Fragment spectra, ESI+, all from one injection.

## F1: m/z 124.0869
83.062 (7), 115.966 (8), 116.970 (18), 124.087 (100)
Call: Reads as inorganic or metal-containing ion. A better scan would help confirm this. Estimated probability 0.78. Eluted at 12.3 min.

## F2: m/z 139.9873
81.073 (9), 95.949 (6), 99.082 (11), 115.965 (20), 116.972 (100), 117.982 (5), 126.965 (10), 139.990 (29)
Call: Reads as inorganic or metal-containing ion. Estimated probability 0.80. Eluted at 12.4 min.

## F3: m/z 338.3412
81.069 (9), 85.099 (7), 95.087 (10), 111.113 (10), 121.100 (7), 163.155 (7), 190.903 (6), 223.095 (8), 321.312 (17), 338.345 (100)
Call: Low-mass fragments fit 121.100 C9H13+. No confident formula. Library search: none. Eluted at 12.4 min.

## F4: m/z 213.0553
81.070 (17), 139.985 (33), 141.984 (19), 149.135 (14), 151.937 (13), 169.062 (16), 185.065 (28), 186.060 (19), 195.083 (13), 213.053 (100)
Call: Best ion formula, uncertain: C13H9O3+. A better scan would help confirm this. Some main peaks are unassigned, so the spectrum may be mixed. Eluted at 12.4 min.

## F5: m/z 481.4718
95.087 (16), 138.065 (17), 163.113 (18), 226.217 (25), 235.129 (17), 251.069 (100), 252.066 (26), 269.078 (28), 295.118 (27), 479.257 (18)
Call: Best ion formula, uncertain: C30H61N2O2+. A better scan would help confirm this. Some main peaks are unassigned, so the spectrum may be mixed. Eluted at 12.4 min.

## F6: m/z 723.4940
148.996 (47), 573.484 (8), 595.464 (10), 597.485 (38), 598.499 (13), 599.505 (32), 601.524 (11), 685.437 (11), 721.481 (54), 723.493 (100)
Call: Best ion formula, uncertain: C39H73NaO8P+. This ion alone may not settle the call. Eluted at 12.5 min.

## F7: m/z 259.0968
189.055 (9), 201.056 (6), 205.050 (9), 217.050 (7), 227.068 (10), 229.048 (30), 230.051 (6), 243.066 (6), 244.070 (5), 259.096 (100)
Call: C15H15O4+; most likely C15H14O4 as [M+H]+. No structure assigned. Estimated probability 0.89. Eluted at 12.6 min.
Chance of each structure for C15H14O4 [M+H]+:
  Xanthoxyletin, COc1c2c(cc3oc(=O)ccc13)OC(C)(C)C=C2, p=24%
  5-Methoxyseselin, COc1cc2c(c3oc(=O)ccc13)C=CC(C)(C)O2, p=7%
  something else, p=69%
Peaks:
  189.055: C11H9O3+ (loss of C4H6O)
  201.056: C12H9O3+ (loss of C3H6O)
  205.050: C11H9O4+ (loss of C4H6)
  217.050: C12H9O4+ (loss of C3H6)
  229.048: C13H9O4+ (loss of C2H6)
  259.096: precursor

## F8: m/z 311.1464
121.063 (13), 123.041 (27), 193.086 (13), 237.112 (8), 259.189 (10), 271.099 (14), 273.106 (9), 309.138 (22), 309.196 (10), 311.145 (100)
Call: Best ion formula, uncertain: C14H24NaO6+. A better scan would help confirm this. Eluted at 12.6 min.

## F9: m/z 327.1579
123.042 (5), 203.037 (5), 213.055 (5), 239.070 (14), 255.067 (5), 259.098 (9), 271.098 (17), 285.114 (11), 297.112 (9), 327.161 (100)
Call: The ion is C20H23O4+. A better scan would help confirm this. Eluted at 12.7 min.

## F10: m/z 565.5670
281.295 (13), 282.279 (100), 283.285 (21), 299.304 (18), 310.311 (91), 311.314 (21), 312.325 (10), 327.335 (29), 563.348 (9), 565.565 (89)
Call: Likely N-[2-(hexadecanoylamino)ethyl]octadecanamide, CCCCCCCCCCCCCCCCCC(=O)NCCNC(=O)CCCCCCCCCCCCCCC or a close isomer (C36H72N2O2, [M+H]+). A better scan would help confirm this. Estimated probability 0.74. Eluted at 12.7 min.
Chance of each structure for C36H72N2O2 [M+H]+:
  N-[2-(hexadecanoylamino)ethyl]octadecanamide, CCCCCCCCCCCCCCCCCC(=O)NCCNC(=O)CCCCCCCCCCCCCCC, p=74%
  something else, p=26%
Peaks:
  281.295: C18H37N2+
  282.279: C18H36NO+
  299.304: C18H39N2O+
  310.311: C20H40NO+
  312.325: C20H42NO+
  327.335: C20H43N2O+
  565.565: precursor

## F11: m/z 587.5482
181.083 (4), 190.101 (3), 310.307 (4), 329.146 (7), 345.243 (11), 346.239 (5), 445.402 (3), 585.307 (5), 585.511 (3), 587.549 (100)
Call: The ion is C36H72N2NaO2+. This ion alone may not settle the call. Eluted at 12.7 min.

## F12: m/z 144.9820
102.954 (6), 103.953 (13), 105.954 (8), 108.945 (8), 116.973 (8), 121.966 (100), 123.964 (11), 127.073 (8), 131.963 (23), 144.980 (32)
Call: Reads as inorganic or metal-containing ion. Estimated probability 0.80. Eluted at 12.7 min.

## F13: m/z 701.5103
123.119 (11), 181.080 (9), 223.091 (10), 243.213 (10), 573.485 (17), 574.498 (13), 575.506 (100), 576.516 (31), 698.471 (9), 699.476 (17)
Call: Best ion formula, uncertain: C39H74O8P+. A better scan would help confirm this. Eluted at 12.7 min.

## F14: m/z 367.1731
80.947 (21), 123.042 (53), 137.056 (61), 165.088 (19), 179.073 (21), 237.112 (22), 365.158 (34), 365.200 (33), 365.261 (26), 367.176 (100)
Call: Best ion formula, uncertain: C19H27O7+. May be an in-source fragment. Some main peaks are unassigned, so the spectrum may be mixed. Eluted at 12.8 min.

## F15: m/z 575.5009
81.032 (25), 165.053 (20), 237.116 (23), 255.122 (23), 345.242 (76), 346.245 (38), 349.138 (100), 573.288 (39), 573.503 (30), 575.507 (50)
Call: Best ion formula, uncertain: C37H67O4+. A better scan would help confirm this. Some main peaks are unassigned, so the spectrum may be mixed. Eluted at 12.9 min.

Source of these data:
Mass spectrometer: maXis 4G
Study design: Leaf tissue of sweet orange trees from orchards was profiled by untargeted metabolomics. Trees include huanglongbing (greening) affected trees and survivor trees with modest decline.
Run type: blank
Method: maXis 4G LC-MS
Dataset: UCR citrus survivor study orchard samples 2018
